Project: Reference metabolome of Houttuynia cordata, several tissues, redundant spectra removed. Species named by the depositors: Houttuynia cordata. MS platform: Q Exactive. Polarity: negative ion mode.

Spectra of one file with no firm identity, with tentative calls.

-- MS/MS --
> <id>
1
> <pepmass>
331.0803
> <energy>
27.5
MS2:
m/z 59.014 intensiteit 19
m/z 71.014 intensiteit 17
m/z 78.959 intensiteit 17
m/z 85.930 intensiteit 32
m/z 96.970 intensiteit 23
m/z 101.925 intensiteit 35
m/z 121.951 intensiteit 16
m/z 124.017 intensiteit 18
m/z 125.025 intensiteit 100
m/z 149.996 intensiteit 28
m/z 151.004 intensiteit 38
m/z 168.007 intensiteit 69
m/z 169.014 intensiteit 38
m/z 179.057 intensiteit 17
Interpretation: Candidate ion formulas, none certain: C10H20O10P-, score 0.27. Small ions: 125.025 C6H5O3-, 71.014 C3H3O2-, 59.014 C2H3O2-.

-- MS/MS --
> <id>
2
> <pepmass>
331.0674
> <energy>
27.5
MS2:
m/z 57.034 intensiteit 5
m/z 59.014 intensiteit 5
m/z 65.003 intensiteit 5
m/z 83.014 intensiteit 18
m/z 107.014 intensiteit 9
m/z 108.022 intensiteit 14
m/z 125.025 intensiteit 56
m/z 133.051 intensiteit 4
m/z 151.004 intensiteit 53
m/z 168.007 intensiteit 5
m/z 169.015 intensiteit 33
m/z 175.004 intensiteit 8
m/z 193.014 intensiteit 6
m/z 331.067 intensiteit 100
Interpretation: [M-H]- of C13H16O10; a weak lead is O=C(O)c1c(O)cc(OC2OC(CO)C(O)C(O)C2O)cc1O or something close to it.
Peaks: 57.034 C3H5O- | 59.014 C2H3O2- | 65.003 C4HO- | 83.014 C4H3O2- | 108.022 C6H4O2-• | 125.025 C6H5O3- | 133.051 C5H9O4- | 169.015 C7H5O5- | 193.014 C9H5O5- | 331.067 precursor
Chance of each structure for C13H16O10 [M-H]-: O=C(O)c1c(O)cc(OC2OC(CO)C(O)C(O)C2O)cc1O: 0.18 | O=C(O)c1c(O)cc(O)cc1OC1OC(CO)C(O)C(O)C1O: 0.05 | something else: 0.77

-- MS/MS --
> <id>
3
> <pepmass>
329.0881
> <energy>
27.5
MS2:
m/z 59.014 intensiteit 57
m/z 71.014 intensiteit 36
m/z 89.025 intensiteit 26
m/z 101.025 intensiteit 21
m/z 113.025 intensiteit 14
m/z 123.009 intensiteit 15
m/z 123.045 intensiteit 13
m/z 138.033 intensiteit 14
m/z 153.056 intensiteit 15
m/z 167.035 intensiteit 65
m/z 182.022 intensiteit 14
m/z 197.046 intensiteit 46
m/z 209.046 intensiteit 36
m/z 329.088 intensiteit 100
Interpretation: [M-H]- of C14H18O9; a weak lead is COc1cc(C(=O)OCC2OC(O)C(O)C(O)C2O)ccc1O or something close to it.
Peaks: 59.014 C2H3O2- | 71.014 C3H3O2- | 89.025 C3H5O3- | 101.025 C4H5O3- | 113.025 C5H5O3- | 123.045 C7H7O2- | 138.033 C7H6O3-• | 153.056 C8H9O3- | 167.035 C8H7O4- | 182.022 C8H6O5-• | 197.046 C9H9O5- | 209.046 C10H9O5- | 329.088 precursor
Chance of each structure for C14H18O9 [M-H]-: COc1cc(C(=O)OCC2OC(O)C(O)C(O)C2O)ccc1O: 0.32 | something else: 0.68

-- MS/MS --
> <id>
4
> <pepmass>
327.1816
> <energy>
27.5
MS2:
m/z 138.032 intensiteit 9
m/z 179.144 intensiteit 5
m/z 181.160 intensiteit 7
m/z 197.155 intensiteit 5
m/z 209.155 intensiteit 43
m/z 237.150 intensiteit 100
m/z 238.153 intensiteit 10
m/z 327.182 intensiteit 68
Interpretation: Candidate ion formulas, none certain: C17H27O6-, score 0.69. If C17H27O6-: main product ions: 237.150 C14H21O3-, 209.155 C13H21O2-, 197.155 C12H21O2-, 181.160 C12H21O-, 179.144 C12H19O-.

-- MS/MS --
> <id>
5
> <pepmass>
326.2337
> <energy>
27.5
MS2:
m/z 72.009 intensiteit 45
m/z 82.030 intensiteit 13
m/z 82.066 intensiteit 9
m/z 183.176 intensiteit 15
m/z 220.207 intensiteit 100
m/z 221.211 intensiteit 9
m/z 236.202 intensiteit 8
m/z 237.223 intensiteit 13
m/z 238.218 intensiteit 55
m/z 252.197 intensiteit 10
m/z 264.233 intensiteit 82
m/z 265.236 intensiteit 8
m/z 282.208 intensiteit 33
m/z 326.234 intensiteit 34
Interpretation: Tentatively the lipid FA 14:1 amide of threonine (C18H33NO4, [M-H]-).
Peaks: 72.009 C2H2NO2- | 82.030 C4H4NO- | 82.066 C5H8N- | 183.176 C12H23O- | 220.207 C15H26N- | 236.202 C15H26NO- (loss of C3H6O3) | 237.223 C16H29O- (loss of C2H3NO3) | 238.218 C15H28NO- (loss of C3H4O3) | 252.197 C15H26NO2- (loss of C3H6O2) | 264.233 C17H30NO- (loss of CH2O3) | 282.208 C16H28NO3- (loss of C2H4O) | 326.234 precursor

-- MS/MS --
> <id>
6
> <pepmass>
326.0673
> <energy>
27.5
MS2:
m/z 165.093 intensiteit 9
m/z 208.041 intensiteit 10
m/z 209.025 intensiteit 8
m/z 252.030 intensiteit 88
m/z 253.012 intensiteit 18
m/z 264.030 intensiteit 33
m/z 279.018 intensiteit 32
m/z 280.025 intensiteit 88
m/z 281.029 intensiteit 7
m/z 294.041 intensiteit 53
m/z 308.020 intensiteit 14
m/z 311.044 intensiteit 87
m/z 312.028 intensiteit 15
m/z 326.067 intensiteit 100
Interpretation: Best ion formula, uncertain: C17H12NO6-.
Peaks: 311.044 C16H9NO6-• | 326.067 precursor

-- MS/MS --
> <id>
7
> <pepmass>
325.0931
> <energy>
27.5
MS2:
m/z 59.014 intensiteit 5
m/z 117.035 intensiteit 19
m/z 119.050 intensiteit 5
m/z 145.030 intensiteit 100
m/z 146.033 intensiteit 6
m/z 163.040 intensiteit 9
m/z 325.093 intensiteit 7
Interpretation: [M-H]- of C15H18O8; a weak lead is O=C(C=Cc1ccc(O)cc1)OC1C(O)OC(CO)C(O)C1O or something close to it. Class: Cinnamic acids and derivatives.
Peaks: 59.014 C2H3O2- | 117.035 C8H5O- | 119.050 C8H7O- | 145.030 C9H5O2- | 163.040 C9H7O3- | 325.093 precursor
Chance of each structure for C15H18O8 [M-H]-: O=C(C=Cc1ccc(O)cc1)OC1C(O)OC(CO)C(O)C1O: 0.22 | O=C(C=Cc1ccc(O)cc1)OC1C(CO)OC(O)C(O)C1O: 0.03 | something else: 0.75

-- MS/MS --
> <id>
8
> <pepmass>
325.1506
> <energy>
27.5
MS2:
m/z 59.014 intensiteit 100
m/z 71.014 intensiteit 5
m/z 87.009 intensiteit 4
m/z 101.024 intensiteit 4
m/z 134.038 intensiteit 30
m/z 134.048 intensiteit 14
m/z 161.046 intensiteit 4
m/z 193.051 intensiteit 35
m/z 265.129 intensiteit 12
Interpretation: Best ion formula, uncertain: C13H25O9-.
Peaks: 59.014 C2H3O2- | 71.014 C3H3O2- | 87.009 C3H3O3- | 101.024 C4H5O3- | 134.038 C8H6O2-• | 161.046 C6H9O5- | 193.051 C10H9O4- | 265.129 C11H21O7- (loss of C2H4O2)

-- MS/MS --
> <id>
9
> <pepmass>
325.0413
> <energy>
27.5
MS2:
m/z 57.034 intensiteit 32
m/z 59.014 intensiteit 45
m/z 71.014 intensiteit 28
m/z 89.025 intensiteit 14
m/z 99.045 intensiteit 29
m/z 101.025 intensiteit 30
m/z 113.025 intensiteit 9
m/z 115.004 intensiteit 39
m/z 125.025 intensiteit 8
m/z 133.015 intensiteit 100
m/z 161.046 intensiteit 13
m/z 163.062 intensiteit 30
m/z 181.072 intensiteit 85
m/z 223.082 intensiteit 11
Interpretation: Candidate ion formulas, none certain: C10H13O12-, score 0.81; C11H17O7S2-, score 0.18. If right, neutral C10H14O12, [M-H]-. If C10H13O12-: main product ions: 163.062 C6H11O5-, 161.046 C6H9O5-, 133.015 C4H5O5-, 125.025 C6H5O3-, 115.004 C4H3O4-, 113.025 C5H5O3-, 101.025 C4H5O3-, 99.045 C5H7O2-, 89.025 C3H5O3-, 71.014 C3H3O2-, 59.014 C2H3O2-, 57.034 C3H5O-.

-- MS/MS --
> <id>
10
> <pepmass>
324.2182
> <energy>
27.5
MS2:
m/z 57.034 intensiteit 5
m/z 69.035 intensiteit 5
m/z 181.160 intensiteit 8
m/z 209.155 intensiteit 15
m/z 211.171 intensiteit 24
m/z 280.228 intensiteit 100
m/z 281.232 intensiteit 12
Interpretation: Best ion formula, uncertain: C18H30NO4-.
Peaks: 57.034 C3H5O- | 69.035 C4H5O- | 181.160 C12H21O- | 209.155 C13H21O2- | 211.171 C13H23O2- | 280.228 C17H30NO2- (loss of CO2)

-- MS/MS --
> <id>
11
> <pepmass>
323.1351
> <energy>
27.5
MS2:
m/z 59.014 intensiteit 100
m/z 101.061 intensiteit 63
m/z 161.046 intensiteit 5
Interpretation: Ion C13H23O9-, likely [M+CH3COO]- of C11H20O7; structure open.
Peaks: 59.014 C2H3O2- | 101.061 C5H9O2- | 161.046 C6H9O5-

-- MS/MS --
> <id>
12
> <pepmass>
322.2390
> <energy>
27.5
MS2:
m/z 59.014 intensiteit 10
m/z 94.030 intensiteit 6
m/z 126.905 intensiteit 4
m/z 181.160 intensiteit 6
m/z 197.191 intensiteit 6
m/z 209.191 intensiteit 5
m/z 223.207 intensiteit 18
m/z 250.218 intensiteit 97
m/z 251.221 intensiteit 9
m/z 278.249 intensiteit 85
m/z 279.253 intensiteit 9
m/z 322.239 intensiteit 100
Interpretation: Ion C19H32NO3-, likely [M-H]- of C19H33NO3; structure open.
Peaks: 59.014 C2H3O2- | 94.030 C5H4NO- | 181.160 C12H21O- | 197.191 C13H25O- | 209.191 C14H25O- | 223.207 C15H27O- (loss of C4H5NO2) | 250.218 C16H28NO- (loss of C3H4O2) | 278.249 C18H32NO- (loss of CO2) | 322.239 precursor

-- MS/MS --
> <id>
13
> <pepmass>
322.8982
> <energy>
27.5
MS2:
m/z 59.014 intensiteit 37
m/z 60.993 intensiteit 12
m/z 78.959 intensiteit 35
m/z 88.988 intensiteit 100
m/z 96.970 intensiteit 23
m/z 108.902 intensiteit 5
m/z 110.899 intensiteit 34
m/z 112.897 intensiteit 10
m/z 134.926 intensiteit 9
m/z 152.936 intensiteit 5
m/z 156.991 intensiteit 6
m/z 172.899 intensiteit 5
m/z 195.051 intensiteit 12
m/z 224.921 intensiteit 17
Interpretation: Losses from the precursor: H3PO4 to 224.921. Small ions: 59.014 C2H3O2-.

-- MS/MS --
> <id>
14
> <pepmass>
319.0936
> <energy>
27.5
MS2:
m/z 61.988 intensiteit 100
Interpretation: Best ion formula, uncertain: C15H15N2O6-.

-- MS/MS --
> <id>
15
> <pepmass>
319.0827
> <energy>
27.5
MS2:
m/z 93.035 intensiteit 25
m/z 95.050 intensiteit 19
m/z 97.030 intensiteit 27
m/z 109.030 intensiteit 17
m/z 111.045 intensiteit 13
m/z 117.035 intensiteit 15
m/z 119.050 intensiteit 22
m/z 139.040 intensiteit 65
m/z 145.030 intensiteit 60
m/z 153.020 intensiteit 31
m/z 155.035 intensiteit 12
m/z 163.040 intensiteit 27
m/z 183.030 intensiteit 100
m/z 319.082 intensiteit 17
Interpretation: Ion C16H15O7-, likely [M-H]- of C16H16O7; structure open.
Peaks: 93.035 C6H5O- | 95.050 C6H7O- | 97.030 C5H5O2- | 109.030 C6H5O2- | 111.045 C6H7O2- | 117.035 C8H5O- | 119.050 C8H7O- | 139.040 C7H7O3- | 145.030 C9H5O2- | 153.020 C7H5O4- | 155.035 C7H7O4- | 163.040 C9H7O3- | 183.030 C8H7O5- | 319.082 precursor
Chance of each structure for C16H16O7 [M-H]-: O=C(C=Cc1ccc(O)cc1)OC1=C(C(=O)O)CCC(O)C1O: 0.05 | 4-p-Coumaroyl-1,5-quinolactone, O=C(C=Cc1ccc(O)cc1)OC1C(O)CC2(O)CC1OC2=O: 0.04 | O=C(C=Cc1ccc(O)cc1)OC(=O)C1=CC(O)C(O)C(O)C1: 0.04 | O=C(C=Cc1ccc(O)cc1)OC1CC(C(=O)O)=CC(O)C1O: 0.03 | 3-p-Coumaroyl-1,5-quinolactone, O=C(C=Cc1ccc(O)cc1)OC1CC2(O)CC(OC2=O)C1O: 0.03 | something else: 0.81

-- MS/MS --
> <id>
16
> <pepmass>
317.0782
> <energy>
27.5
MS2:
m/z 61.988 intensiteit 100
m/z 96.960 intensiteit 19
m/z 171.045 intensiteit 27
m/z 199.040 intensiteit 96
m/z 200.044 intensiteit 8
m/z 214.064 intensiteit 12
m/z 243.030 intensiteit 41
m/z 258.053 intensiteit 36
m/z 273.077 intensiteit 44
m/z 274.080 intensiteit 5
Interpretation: Candidate ion formulas, none certain: C15H13N2O6-, score 0.39.

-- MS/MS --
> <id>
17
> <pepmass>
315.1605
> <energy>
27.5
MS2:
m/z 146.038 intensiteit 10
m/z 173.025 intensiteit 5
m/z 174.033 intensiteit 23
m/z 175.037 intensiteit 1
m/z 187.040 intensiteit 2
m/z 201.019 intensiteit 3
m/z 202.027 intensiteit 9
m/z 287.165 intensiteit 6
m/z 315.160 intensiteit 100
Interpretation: Ion C19H23O4-, likely [M-H]- of C19H24O4; structure open.
Peaks: 146.038 C9H6O2-• | 174.033 C10H6O3-• | 187.040 C11H7O3- | 202.027 C11H6O4-• | 287.165 C18H23O3- (loss of CO) | 315.160 precursor

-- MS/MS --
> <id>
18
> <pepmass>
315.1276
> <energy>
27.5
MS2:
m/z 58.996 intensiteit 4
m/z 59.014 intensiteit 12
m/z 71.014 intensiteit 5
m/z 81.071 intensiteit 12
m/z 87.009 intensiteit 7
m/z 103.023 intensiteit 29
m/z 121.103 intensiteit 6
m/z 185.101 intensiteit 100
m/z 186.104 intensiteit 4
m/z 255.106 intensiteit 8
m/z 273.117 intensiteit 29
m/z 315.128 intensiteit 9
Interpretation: Candidate ion formulas, none certain: C15H23O5S-, score 0.38. Losses from the precursor: C2H2O to 273.117. Small ions: 121.103 C9H13-, 87.009 C3H3O3-, 81.071 C6H9-, 59.014 C2H3O2-.

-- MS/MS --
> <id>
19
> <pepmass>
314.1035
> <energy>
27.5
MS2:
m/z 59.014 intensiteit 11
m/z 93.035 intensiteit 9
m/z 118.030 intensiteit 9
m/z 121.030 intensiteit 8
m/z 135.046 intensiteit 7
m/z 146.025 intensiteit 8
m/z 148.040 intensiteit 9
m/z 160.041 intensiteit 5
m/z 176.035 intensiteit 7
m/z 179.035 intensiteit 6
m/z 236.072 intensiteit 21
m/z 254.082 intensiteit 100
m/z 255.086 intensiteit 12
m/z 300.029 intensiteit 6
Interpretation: Best ion formula, uncertain: C17H16NO5-.
Peaks: 59.014 C2H3O2- | 93.035 C6H5O- | 118.030 C7H4NO- | 121.030 C7H5O2- | 135.046 C8H7O2- | 148.040 C8H6NO2- | 160.041 C9H6NO2- | 176.035 C9H6NO3- | 179.035 C9H7O4- | 236.072 C15H10NO2- (loss of C2H6O3) | 254.082 C15H12NO3- (loss of C2H4O2)
Chance of each structure for C15H13NO3 [M+CH3COO]-: 3-hydroxy-N-phenacylbenzamide, O=C(CNC(=O)c1cccc(O)c1)c1ccccc1: 0.27 | N-[2-(3-hydroxyphenyl)-2-oxoethyl]benzamide, O=C(CNC(=O)c1ccccc1)c1cccc(O)c1: 0.15 | something else: 0.58

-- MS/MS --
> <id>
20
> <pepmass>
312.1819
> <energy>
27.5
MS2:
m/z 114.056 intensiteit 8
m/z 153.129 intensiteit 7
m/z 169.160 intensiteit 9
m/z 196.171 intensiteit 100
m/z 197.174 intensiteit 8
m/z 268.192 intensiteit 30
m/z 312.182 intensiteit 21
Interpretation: Candidate ion formulas, none certain: C16H26NO5-, score 0.69. If right, neutral C16H27NO5, [M-H]-. If C16H26NO5-: main product ions: 268.192 C15H26NO3-, 196.171 C12H22NO-, 169.160 C11H21O-, 153.129 C10H17O-, 114.056 C5H8NO2-. Losses from the precursor: CO2 to 268.192.

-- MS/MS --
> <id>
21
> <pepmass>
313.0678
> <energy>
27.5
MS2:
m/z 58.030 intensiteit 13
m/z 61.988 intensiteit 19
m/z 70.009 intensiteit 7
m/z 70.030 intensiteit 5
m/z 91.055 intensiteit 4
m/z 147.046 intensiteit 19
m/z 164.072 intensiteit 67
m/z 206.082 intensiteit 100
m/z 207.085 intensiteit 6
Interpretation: Candidate ion formulas, none certain: C12H13N2O8-, score 0.59; C13H17N2O3S2-, score 0.41. If C12H13N2O8-: assigned ions: 206.082 C11H12NO3-, 164.072 C9H10NO2-, 147.046 C9H7O2-, 91.055 C7H7-, 70.030 C3H4NO-, 58.030 C2H4NO-.

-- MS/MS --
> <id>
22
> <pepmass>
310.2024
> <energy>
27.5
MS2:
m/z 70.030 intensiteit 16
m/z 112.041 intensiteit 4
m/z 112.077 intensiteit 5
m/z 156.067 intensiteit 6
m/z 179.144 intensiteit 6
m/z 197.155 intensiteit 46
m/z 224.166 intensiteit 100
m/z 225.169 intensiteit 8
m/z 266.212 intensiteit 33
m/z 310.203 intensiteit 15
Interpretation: Best ion formula, uncertain: C17H28NO4-.
Peaks: 70.030 C3H4NO- | 112.041 C5H6NO2- | 112.077 C6H10NO- | 156.067 C7H10NO3- | 179.144 C12H19O- | 197.155 C12H21O2- | 224.166 C13H22NO2- (loss of C4H6O2) | 266.212 C16H28NO2- (loss of CO2) | 310.203 precursor

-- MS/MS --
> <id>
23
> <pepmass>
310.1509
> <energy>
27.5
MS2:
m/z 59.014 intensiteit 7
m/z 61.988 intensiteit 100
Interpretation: Candidate ion formulas, none certain: C12H24NO8-, score 0.57. Small ions: 59.014 C2H3O2-.

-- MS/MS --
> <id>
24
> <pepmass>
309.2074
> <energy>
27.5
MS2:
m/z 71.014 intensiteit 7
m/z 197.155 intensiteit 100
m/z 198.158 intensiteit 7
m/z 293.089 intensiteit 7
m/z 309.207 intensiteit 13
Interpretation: Best ion formula, uncertain: C18H29O4-.
Peaks: 71.014 C3H3O2- | 197.155 C12H21O2- | 309.207 precursor

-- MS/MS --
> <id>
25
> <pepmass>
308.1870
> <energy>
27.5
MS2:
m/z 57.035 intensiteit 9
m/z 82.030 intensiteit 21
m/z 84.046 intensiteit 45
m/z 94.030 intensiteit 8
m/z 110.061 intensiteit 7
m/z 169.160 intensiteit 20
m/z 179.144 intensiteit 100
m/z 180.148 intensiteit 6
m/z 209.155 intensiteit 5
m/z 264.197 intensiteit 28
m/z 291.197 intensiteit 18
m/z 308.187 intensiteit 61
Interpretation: Best ion formula, uncertain: C17H26NO4-.
Peaks: 57.035 C3H5O- | 82.030 C4H4NO- | 84.046 C4H6NO- | 94.030 C5H4NO- | 110.061 C6H8NO- | 169.160 C11H21O- | 179.144 C12H19O- | 209.155 C13H21O2- (loss of C4H5NO2) | 264.197 C16H26NO2- (loss of CO2) | 308.187 precursor

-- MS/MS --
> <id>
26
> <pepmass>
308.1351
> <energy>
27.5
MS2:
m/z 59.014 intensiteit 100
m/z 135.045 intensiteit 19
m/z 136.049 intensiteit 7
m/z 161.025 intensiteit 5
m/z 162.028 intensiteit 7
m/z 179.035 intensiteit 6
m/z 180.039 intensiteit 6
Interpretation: Best ion formula, uncertain: C12H22NO8-.
Peaks: 59.014 C2H3O2- | 135.045 C8H7O2- | 161.025 C9H5O3- | 179.035 C9H7O4-

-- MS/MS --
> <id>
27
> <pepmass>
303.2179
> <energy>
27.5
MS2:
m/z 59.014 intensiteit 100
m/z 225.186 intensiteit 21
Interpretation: Composition C16H31O5-; not identified further.
Peaks: 59.014 C2H3O2- | 225.186 C14H25O2- (loss of C2H6O3)
Chance of each structure for C14H28O3 [M+CH3COO]-: hydroxytetradecanoate, CCCCCCCCCCCC(O)CC(=O)O: 0.30 | something else: 0.70

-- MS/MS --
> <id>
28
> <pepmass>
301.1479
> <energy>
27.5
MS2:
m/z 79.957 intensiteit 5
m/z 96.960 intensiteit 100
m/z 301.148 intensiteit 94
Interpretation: Candidate ion formulas, none certain: C15H25O4S-, score 0.64.

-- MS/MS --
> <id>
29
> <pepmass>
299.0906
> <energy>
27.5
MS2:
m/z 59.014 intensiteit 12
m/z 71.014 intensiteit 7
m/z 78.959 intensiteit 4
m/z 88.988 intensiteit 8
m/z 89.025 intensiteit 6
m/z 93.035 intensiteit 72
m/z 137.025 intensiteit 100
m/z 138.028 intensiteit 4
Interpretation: Candidate ion formulas, none certain: C10H20O8P-, score 0.33. Small ions: 93.035 C6H5O-, 89.025 C3H5O3-, 71.014 C3H3O2-, 59.014 C2H3O2-. Possible markers: 93.035 (phenolate).
